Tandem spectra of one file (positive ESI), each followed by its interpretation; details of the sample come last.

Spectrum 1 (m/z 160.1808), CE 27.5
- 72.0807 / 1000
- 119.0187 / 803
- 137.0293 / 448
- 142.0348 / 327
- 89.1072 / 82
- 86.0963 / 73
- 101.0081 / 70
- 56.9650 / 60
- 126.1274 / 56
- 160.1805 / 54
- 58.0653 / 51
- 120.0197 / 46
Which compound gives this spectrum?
Composition C8H22N3+; not identified further. Much of the strong signal is not assigned to this ion.

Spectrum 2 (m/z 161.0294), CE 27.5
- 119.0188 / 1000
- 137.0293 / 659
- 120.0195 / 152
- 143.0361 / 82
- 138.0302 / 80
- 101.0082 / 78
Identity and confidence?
Reads as magnesium adduct ion (MgC4H9O5+).

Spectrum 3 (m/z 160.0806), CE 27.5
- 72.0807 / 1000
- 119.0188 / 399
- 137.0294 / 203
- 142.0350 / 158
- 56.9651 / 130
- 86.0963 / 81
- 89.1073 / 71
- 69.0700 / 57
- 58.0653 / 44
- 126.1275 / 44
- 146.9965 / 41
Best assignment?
By mass alone: 89.1073 C4H13N2+, 86.0963 C5H12N+, 72.0807 C4H10N+, 69.0700 C5H9+.

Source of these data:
Species named by the depositors: Glycine max
Mass spectrometer: Q Exactive
Data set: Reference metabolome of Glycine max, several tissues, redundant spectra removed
